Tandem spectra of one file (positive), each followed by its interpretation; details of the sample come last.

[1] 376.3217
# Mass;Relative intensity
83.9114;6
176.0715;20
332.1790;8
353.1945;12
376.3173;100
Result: Best ion formula, uncertain: C22H43NNaO2+. Another ion of the same compound would help confirm this. It comes off at 7.4 min.

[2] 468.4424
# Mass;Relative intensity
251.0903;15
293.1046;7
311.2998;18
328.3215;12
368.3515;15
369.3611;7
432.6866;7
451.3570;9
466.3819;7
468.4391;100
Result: Best ion formula, uncertain: C29H58NO3+. A better scan would help confirm this. It comes off at 7.5 min.

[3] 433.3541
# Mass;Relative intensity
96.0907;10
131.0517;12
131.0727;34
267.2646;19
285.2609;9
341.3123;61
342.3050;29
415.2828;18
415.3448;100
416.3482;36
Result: Best ion formula, uncertain: C24H49O6+. A better scan would help confirm this. Some main peaks are unassigned, so the spectrum may be mixed. It comes off at 7.5 min.

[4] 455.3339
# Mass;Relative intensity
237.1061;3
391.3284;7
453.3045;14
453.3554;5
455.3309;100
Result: Best ion formula, uncertain: C24H48NaO6+. Another ion of the same compound would help confirm this. It comes off at 7.5 min.

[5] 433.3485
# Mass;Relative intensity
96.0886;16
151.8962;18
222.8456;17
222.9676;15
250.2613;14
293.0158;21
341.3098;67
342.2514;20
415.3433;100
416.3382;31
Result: Best ion formula, uncertain: C24H49O6+. A better scan would help confirm this. Some main peaks are unassigned, so the spectrum may be mixed. It comes off at 7.5 min.

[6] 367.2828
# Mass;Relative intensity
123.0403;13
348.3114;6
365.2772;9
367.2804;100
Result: Composition C20H40NaO4+; not identified further. Another ion of the same compound would help confirm this. It comes off at 7.6 min.

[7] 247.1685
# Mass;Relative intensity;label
124.0877;100;C6H10N3+
125.0881;18;
222.9819;15;
245.1425;9;
247.1707;13;
Result: Best ion formula, uncertain: C12H19N6+. A better scan would help confirm this. (p = 0.78). It comes off at 7.6 min.

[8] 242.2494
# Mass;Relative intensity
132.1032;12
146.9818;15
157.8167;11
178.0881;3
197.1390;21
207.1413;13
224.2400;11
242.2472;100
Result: Best ion formula, uncertain: C15H32NO+. A better scan would help confirm this. It comes off at 7.6 min.

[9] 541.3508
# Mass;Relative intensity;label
98.9822;4;
155.0089;4;C3H8O5P+
173.0218;6;
369.3371;100;C23H45O3+
370.3361;27;
371.3266;3;
371.3400;3;
505.3328;11;
506.3377;4;
523.3463;8;
Result: A weak lead: LPG 20:0, C26H53O9P, [M+H]+. (p = 0.58). It comes off at 7.7 min.

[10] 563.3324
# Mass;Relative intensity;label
176.9938;18;
195.0016;31;C3H9NaO6P+
269.0434;9;
369.3300;26;
440.0870;5;
471.2892;6;
545.2866;5;
560.1830;5;
561.3935;6;
563.3328;100;precursor
Result: Probably LPG 20:0, C26H53O9P, as [M+Na]+. Another ion of the same compound would help confirm this. (p = 0.72). It comes off at 7.7 min.

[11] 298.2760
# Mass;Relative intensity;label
90.0624;16;
95.0820;20;
103.0789;17;
124.1275;17;
187.1591;15;
239.2394;51;C16H31O+ loss of C2H5NO
257.1160;20;
257.2456;100;C16H33O2+ loss of C2H3N
258.2531;25;
279.2294;15;
Result: Composition C18H36NO2+; not identified further. A better scan would help confirm this. (p = 0.91). It comes off at 7.7 min.

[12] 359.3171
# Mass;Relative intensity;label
95.0890;7;
97.1006;12;C7H13+
109.1052;9;
111.1184;7;C8H15+
123.1190;6;
267.2683;100;C18H35O+ loss of C3H8O3
268.2747;24;
285.2717;6;
341.3053;94;C21H41O3+ loss of H2O
342.3116;18;
Result: Probably MG 18:0, C21H42O4, as [M+H]+. (p = 0.74). It comes off at 7.7 min.

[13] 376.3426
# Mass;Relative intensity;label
95.0888;7;
267.2701;46;C18H35O+
268.2704;14;
286.2841;7;
304.2578;7;
341.2456;8;
341.3068;100;C21H41O3+ loss of H2O + NH3
342.3058;25;
359.3150;87;C21H43O4+ loss of NH3
360.3168;13;
Result: Probably MG 18:0, C21H42O4, as [M+NH4]+. (p = 0.71). It comes off at 7.8 min.

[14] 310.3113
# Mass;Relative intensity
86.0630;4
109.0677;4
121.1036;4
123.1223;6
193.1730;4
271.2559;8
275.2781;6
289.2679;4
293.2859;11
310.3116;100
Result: Best ion formula, uncertain: C20H40NO+. It comes off at 7.9 min.

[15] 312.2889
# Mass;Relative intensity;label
95.0834;17;
103.0826;9;
109.1071;15;
135.1112;9;
139.1541;10;
253.2538;43;C17H33O+ loss of C2H5NO
271.2621;100;C17H35O2+ loss of C2H3N
272.2705;28;
289.2763;16;
290.2918;9;
Result: Best ion formula, uncertain: C19H38NO2+. (p = 0.83). It comes off at 7.9 min.

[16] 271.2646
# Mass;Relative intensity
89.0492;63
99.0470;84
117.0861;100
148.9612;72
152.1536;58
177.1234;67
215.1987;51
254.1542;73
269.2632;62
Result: Best ion formula, uncertain: C17H35O2+. A better scan would help confirm this. It comes off at 8.0 min.

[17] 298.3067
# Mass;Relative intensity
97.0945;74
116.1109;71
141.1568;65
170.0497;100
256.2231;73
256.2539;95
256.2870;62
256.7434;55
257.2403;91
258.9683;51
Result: Best ion formula, uncertain: C19H40NO+. A better scan would help confirm this. It comes off at 8.0 min.

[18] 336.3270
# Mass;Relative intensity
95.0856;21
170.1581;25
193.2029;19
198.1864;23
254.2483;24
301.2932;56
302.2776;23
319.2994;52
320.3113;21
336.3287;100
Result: Best ion formula, uncertain: C22H42NO+. A better scan would help confirm this. It comes off at 8.0 min.

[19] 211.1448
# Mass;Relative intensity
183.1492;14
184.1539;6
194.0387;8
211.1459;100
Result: Best ion formula, uncertain: C11H19N2O2+. It comes off at 8.1 min.

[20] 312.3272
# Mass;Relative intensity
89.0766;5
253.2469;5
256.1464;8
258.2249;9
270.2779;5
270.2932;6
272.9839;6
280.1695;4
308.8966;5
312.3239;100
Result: Best ion formula, uncertain: C20H42NO+. A better scan would help confirm this. It comes off at 8.1 min.

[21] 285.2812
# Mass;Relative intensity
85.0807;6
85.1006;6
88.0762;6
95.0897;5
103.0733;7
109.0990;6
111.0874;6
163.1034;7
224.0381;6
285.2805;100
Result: Best ion formula, uncertain: C18H37O2+. A better scan would help confirm this. It comes off at 8.2 min.

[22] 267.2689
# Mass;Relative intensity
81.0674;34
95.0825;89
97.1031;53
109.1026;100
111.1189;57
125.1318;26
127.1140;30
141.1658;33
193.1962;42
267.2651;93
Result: Ion C18H35O+, likely [M+H]+ of C18H34O; structure open. Some main peaks are unassigned, so the spectrum may be mixed. It comes off at 8.2 min.

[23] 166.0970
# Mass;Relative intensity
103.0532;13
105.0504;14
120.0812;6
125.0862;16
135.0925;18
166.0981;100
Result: Composition C8H12N3O+; not identified further. A better scan would help confirm this. It comes off at 8.3 min.

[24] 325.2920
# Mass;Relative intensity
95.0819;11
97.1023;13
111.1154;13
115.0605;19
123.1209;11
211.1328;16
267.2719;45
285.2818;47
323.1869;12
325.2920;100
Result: By mass alone: 111.1154 C8H15+, 97.1023 C7H13+. No confident formula. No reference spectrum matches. It comes off at 8.3 min.

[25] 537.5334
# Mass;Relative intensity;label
82.9403;5;
281.2922;27;C18H37N2+
282.2792;100;C18H36NO+
283.2850;25;
299.3040;24;C18H39N2O+
300.2762;5;
300.3081;11;
395.1469;5;
535.3376;5;
537.5366;81;precursor
Result: Tentatively N-[2-(hexadecanoylamino)ethyl]hexadecanamide, CCCCCCCCCCCCCCCC(=O)NCCNC(=O)CCCCCCCCCCCCCCC or a related isomer (C34H68N2O2, [M+H]+). Class: Fatty Acyls. (p = 0.66). It comes off at 8.4 min.
Structure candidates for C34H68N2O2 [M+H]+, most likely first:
N-[2-(hexadecanoylamino)ethyl]hexadecanamide, CCCCCCCCCCCCCCCC(=O)NCCNC(=O)CCCCCCCCCCCCCCC, p=0.66
something else, p=0.34

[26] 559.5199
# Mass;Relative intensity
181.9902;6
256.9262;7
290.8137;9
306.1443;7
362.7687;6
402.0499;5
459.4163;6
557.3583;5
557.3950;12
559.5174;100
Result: Composition C34H68N2NaO2+; not identified further. Another ion of the same compound would help confirm this. It comes off at 8.4 min.

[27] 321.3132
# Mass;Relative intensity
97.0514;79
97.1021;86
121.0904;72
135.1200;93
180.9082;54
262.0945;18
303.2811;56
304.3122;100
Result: Best ion formula, uncertain: C22H41O+. A better scan would help confirm this. It comes off at 8.4 min.

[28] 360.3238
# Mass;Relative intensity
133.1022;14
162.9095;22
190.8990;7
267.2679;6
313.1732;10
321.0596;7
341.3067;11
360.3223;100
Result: Composition C22H43NNaO+; not identified further. Another ion of the same compound would help confirm this. It comes off at 8.5 min.

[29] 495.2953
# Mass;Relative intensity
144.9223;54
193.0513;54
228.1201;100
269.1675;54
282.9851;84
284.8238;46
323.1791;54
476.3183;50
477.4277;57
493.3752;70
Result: Best ion formula, uncertain: C29H45NaO3P+. Another ion of the same compound would help confirm this. It comes off at 8.5 min.

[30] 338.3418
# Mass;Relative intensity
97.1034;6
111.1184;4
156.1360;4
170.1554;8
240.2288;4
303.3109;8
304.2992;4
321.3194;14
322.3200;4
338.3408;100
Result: Composition C22H44NO+; not identified further. It comes off at 8.5 min.

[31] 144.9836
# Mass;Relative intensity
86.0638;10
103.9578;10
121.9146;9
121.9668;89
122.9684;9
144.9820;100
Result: Composition C5H2N2NaS+; not identified further. A better scan would help confirm this. It comes off at 8.5 min.

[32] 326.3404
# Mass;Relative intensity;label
86.0975;11;C5H12N+
97.0638;6;C6H9O+
237.1161;4;
284.2972;100;C18H38NO+ loss of C3H6
284.8146;5;
285.2987;16;
286.2918;7;
303.2894;9;
313.2751;4;
326.3413;10;precursor
Result: Best ion formula, uncertain: C21H44NO+. (p = 0.74). It comes off at 8.5 min.
Structure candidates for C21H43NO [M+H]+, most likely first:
N-propan-2-yloctadecanamide, CCCCCCCCCCCCCCCCCC(=O)NC(C)C, p=0.14
something else, p=0.86

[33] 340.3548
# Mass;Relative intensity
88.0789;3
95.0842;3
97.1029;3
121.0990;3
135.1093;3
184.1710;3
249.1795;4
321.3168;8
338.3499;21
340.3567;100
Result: Best ion formula, uncertain: C22H46NO+. A better scan would help confirm this. It comes off at 8.6 min.

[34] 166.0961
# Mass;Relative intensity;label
107.0615;18;C6H7N2+ loss of C2H5NO
148.0791;8;
166.0975;100;precursor
Result: Ion C8H12N3O+, likely [M+H]+ of C8H11N3O; structure open. A better scan would help confirm this. (p = 0.78). It comes off at 8.7 min.

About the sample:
Species: Staphylococcus haemolyticus
Instrument: maXis
Sample: material: bacterial culture supernatant extract; setting: healthy human skin isolate; medium: Tryptic Soy Broth; extract: methanol
Dataset: Staphylococcus healthy skin isolates
Accession: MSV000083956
